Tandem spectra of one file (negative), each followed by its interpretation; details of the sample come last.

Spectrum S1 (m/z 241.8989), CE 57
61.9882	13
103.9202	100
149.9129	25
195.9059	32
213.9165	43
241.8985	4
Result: Reads as inorganic or metal-containing ion. Eluted at 121 s.

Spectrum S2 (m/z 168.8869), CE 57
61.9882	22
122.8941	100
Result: Reads as inorganic or metal-containing ion. This scan alone may not settle the call. Eluted at 122 s.

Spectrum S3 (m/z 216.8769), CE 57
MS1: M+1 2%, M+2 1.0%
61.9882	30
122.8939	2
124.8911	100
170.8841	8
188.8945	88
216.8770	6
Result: Reads as inorganic or metal-containing ion. Eluted at 122 s.

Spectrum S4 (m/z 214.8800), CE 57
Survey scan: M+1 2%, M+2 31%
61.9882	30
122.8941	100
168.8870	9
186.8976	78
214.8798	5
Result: Reads as inorganic or metal-containing ion. Eluted at 122 s.

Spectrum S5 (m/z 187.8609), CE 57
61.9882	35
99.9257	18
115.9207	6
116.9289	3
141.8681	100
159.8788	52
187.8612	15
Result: Reads as inorganic or metal-containing ion. Eluted at 120 s.

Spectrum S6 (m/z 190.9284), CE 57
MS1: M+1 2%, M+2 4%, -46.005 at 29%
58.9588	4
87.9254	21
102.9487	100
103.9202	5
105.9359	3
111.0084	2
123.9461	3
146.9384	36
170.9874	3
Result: Reads as inorganic or metal-containing ion. Eluted at 121 s.

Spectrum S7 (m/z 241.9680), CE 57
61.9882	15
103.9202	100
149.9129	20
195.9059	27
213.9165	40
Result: Reads as inorganic or metal-containing ion. The spectrum may be mixed. Eluted at 121 s.

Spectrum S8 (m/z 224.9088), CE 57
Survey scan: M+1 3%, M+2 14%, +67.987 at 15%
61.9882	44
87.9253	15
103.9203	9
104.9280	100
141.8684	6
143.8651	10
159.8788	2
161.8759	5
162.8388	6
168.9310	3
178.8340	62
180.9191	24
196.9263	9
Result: Reads as inorganic or metal-containing ion. Eluted at 122 s.

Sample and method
Instrument: Thermo Q Exactive HF hybrid Orbitrap
Run details: run type: blank
Data set: Evolutionary genomics identifies host-directed therapeutics to treat intracellular bacterial infections
